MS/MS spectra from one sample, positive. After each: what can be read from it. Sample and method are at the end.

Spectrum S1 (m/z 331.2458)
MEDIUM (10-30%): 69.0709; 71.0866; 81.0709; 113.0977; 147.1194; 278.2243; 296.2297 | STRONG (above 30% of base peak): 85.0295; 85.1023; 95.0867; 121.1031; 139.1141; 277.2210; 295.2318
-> Not annotated. RT = 4.0 min

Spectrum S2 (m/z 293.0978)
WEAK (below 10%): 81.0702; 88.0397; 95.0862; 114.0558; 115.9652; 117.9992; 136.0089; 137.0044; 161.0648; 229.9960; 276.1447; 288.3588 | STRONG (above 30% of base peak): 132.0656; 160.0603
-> [M+H]+ of C10H16N2O8, probably EDTA, O=C(O)CN(CCN(CC(=O)O)CC(=O)O)CC(=O)O. Likely class: Carboxylic acids and derivatives. RT = 4.2 min.
Structure candidates for C10H16N2O8 [M+H]+, most likely first: EDTA, O=C(O)CN(CCN(CC(=O)O)CC(=O)O)CC(=O)O 0.72 | not listed 0.28
Peaks: 160.0603: C6H10NO4+ | 132.0656: C5H10NO3+ | 114.0558: C5H8NO2+ | 95.0862: C7H11+ | 88.0397: C3H6NO2+ | 81.0702: C6H9+

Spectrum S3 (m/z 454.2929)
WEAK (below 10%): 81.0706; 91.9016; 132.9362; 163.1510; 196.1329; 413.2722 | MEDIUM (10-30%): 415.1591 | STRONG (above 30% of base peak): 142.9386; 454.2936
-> Ion formula C26H41NNaO4+; adduct and structure open. Another ion of the same compound would help confirm this. Some main peaks are unassigned, so the spectrum may be mixed. RT = 4.0 min

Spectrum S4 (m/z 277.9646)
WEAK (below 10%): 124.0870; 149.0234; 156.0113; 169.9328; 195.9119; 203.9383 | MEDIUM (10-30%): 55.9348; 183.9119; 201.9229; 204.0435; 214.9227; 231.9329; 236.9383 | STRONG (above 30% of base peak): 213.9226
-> Reads as inorganic or metal-containing ion. RT = 4.2 min

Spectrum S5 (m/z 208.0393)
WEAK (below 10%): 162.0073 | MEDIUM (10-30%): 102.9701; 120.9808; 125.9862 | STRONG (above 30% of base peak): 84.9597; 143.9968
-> Probably not a sample metabolite as such: calcium adduct ion, CaC7H10N3O2+. RT = 4.2 min

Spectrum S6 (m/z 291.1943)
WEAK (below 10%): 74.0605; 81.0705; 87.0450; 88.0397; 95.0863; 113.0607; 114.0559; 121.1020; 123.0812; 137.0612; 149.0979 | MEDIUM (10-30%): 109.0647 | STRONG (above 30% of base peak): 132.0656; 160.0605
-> Best ion formula, uncertain: C18H27O3+. A better scan would help confirm this. Some main peaks are unassigned, so the spectrum may be mixed. RT = 4.1 min

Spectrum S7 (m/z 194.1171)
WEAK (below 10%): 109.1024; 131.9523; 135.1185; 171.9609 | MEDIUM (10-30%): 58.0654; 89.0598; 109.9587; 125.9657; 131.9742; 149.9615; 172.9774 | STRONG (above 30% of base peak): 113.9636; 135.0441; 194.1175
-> Best ion formula, uncertain: C11H16NO2+. RT = 4.1 min

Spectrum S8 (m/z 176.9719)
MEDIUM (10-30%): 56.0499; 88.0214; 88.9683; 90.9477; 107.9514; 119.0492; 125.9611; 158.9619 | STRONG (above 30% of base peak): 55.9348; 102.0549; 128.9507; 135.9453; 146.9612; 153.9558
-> Reads as inorganic or metal-containing ion. RT = 4.2 min

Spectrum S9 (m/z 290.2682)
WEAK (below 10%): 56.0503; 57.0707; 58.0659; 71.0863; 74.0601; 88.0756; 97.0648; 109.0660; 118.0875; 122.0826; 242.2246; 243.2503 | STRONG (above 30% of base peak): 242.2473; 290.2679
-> Likely formula C16H35NO3 ([M+H]+, ion C16H36NO3+). Likely class: Organonitrogen compounds. RT = 4.2 min.
Structure candidates for C16H35NO3 [M+H]+, most likely first: N,N-bis(2-hydroxyethyl)dodecan-1-amine oxide, CCCCCCCCCCCC[N+]([O-])(CCO)CCO 0.49 | not listed 0.51
Peaks: 290.2679: C16H36NO3+ (precursor) | 242.2473: C15H32NO+ | 97.0648: C6H9O+ | 88.0756: C4H10NO+ | 74.0601: C3H8NO+ | 71.0863: C5H11+ | 58.0659: C3H8N+ | 57.0707: C4H9+ | 56.0503: C3H6N+

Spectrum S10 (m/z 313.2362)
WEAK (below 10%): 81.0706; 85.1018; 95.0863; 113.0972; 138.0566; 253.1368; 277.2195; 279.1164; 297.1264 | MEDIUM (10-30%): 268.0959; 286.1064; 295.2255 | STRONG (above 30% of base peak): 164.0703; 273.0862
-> Best ion formula, uncertain: C18H33O4+. A better scan would help confirm this. Some main peaks are unassigned, so the spectrum may be mixed. RT = 4.2 min

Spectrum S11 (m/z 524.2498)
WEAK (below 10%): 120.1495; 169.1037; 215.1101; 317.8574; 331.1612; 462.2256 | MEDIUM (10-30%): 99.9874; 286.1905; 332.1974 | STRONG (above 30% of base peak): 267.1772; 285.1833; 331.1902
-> Likely formula C26H34O10 ([M+NH4]+, ion C26H38NO10+). RT = 4.2 min.
Peaks: 332.1974: C20H28O4+• | 331.1902: C20H27O4+ | 331.1612: C12H27O10+ | 285.1833: C19H25O2+

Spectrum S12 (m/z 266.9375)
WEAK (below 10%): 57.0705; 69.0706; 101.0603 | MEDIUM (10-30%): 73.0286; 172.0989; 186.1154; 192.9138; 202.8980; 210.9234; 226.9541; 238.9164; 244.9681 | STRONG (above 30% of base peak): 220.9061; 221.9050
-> Reads as inorganic or metal-containing ion. RT = 4.2 min

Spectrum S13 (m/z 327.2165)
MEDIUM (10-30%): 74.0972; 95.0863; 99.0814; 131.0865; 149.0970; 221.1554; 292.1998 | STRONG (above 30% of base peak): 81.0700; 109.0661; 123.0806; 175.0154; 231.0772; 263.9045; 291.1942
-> Likely formula C18H30O5 ([M+H]+, ion C18H31O5+). RT = 4.1 min

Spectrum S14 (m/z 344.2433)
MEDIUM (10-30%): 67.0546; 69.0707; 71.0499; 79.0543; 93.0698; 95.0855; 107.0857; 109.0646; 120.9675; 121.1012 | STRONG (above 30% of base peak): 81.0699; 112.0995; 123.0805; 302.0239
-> Likely formula C18H30O5 ([M+NH4]+, ion C18H34NO5+). RT = 4.0 min.
Structure candidates for C18H30O5 [M+NH4]+, most likely first: CCC1OC1CC1OC1CC1OC1CCCCCCCC(=O)O 0.10 | not listed 0.90
Peaks: 123.0805: C8H11O+ | 121.1012: C9H13+ | 109.0646: C7H9O+ | 107.0857: C8H11+ | 95.0855: C7H11+ | 93.0698: C7H9+ | 81.0699: C6H9+ | 79.0543: C6H7+ | 71.0499: C4H7O+ | 69.0707: C5H9+ | 67.0546: C5H7+

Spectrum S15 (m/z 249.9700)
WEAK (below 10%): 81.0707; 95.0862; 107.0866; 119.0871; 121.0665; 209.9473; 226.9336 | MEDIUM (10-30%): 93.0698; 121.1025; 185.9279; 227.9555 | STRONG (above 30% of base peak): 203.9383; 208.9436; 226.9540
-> No annotation. RT = 4.2 min

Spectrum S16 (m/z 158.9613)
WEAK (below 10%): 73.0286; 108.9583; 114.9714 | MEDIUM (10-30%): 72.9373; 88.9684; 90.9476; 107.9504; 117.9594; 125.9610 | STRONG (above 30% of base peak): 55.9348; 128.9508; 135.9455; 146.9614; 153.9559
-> Reads as inorganic or metal-containing ion. RT = 4.1 min

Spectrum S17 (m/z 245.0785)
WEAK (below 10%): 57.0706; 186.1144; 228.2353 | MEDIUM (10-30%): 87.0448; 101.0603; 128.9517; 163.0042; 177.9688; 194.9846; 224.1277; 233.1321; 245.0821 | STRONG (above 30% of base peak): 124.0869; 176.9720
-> Ion formula C12H14NaO4+; adduct and structure open. Another ion of the same compound would help confirm this. RT = 4.2 min

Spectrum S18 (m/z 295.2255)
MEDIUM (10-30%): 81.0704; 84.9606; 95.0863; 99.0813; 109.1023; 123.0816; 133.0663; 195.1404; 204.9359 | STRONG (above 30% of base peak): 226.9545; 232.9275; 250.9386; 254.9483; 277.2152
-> Best ion formula, uncertain: C18H31O3+. A better scan would help confirm this. Some main peaks are unassigned, so the spectrum may be mixed. RT = 4.2 min

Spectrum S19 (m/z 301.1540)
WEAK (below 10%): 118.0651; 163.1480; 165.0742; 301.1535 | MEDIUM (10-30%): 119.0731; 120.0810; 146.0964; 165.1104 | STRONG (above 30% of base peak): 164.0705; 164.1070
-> Best ion formula, uncertain: C17H21N2O3+. RT = 4.0 min.
Structure candidates for C17H20N2O3 [M+H]+, most likely first: O=C(Nc1ccccc1)OCCN(CCO)c1ccccc1 (in silico) 0.18 | not listed 0.82
Peaks: 301.1535: C17H21N2O3+ (precursor) | 164.1070: C10H14NO+ | 164.0705: C9H10NO2+ | 146.0964: C10H12N+ | 120.0810: C8H10N+ | 119.0731: C8H9N+•

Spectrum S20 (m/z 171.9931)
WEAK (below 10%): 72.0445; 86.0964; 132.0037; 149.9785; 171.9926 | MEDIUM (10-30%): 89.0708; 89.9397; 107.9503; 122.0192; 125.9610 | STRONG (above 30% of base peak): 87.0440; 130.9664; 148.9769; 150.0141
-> Reads as inorganic or metal-containing ion. A better scan would help confirm this. RT = 4.1 min

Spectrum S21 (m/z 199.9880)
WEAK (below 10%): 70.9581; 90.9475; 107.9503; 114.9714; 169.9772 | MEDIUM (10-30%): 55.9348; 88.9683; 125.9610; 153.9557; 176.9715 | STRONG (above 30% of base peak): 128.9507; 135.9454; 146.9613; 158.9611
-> Reads as inorganic or metal-containing ion. RT = 4.2 min

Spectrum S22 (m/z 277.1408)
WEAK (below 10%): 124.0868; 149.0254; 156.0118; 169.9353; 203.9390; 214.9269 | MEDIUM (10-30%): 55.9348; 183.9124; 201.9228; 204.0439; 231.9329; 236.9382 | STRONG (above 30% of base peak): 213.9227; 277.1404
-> Ion formula C14H22NaO4+; adduct and structure open. Another ion of the same compound would help confirm this. Some main peaks are unassigned, so the spectrum may be mixed. RT = 4.0 min

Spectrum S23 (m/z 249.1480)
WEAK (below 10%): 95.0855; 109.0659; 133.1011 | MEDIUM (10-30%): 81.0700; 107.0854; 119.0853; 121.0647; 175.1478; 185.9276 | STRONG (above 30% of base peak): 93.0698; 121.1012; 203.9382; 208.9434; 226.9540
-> Ion formula C15H21O3+; adduct and structure open. Some main peaks are unassigned, so the spectrum may be mixed. RT = 4.2 min

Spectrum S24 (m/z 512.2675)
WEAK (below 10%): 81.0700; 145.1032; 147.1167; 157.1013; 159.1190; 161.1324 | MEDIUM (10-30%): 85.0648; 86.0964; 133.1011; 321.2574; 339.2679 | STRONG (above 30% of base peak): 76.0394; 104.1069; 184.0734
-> Formula candidates: C26H42NO7S+ (87% of fragment height). Small ions: 161.1324 C12H17+, 157.1013 C12H13+, 147.1167 C11H15+, 133.1011 C10H13+, 104.1069 C5H14NO+, 86.0964 C5H12N+, 81.0700 C6H9+, 76.0394 C2H6NO2+. Commonly read as 104.1069 (choline), though other structures fit. RT = 4.1 min

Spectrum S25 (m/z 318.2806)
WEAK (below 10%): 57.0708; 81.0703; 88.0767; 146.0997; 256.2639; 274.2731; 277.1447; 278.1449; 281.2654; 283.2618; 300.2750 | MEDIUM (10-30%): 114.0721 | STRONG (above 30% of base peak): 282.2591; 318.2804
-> Mass differences fit 2 H2O to 282.2591. Small ions: 88.0767 C4H10NO+, 57.0708 C4H9+. RT = 4.1 min

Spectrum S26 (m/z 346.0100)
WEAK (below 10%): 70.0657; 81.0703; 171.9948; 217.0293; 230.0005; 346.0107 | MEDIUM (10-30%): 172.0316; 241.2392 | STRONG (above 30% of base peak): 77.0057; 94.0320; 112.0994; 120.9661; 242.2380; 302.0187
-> Probably not a sample metabolite as such: iron adduct ion, FeC10H14N2O8+. A better scan would help confirm this. RT = 4.2 min

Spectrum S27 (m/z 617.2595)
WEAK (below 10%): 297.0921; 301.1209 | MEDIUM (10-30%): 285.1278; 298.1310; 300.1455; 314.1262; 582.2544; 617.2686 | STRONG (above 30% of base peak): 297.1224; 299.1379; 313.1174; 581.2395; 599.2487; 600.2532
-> Formula candidates: C32H40F2N2O6P+ (91% of fragment height). If right, neutral C32H39F2N2O6P, [M+H]+. Under C32H40F2N2O6P+: peaks explained: 599.2487 C32H38F2N2O5P+, 581.2395 C32H36F2N2O4P+. Mass differences fit H2O to 599.2487, 2 H2O to 581.2395. RT = 4.2 min

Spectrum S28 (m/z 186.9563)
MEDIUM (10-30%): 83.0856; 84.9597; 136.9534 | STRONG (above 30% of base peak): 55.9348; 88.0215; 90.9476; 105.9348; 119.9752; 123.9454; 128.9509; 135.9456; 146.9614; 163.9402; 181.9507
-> Reads as inorganic or metal-containing ion. RT = 4.1 min

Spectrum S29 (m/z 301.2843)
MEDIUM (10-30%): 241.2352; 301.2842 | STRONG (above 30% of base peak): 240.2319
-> [M+H]+ of C17H36N2O2; probably lauramidopropyl dimethylamine oxide, CCCCCCCCCCCC(=O)NCCC[N+](C)(C)[O-] or a near isomer. Likely class: Fatty Acyls. RT = 4.2 min.
Structure candidates for C17H36N2O2 [M+H]+, most likely first: lauramidopropyl dimethylamine oxide, CCCCCCCCCCCC(=O)NCCC[N+](C)(C)[O-] 0.76 | not listed 0.24
Peaks: 301.2842: C17H37N2O2+ (precursor) | 240.2319: C15H30NO+

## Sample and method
Sample origin: Homo sapiens
MS platform: Q Exactive
Preparation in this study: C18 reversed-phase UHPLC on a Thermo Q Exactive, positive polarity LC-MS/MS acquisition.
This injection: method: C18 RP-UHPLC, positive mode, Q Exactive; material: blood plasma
Study: ONR HumanStudy
Keywords: Sleep
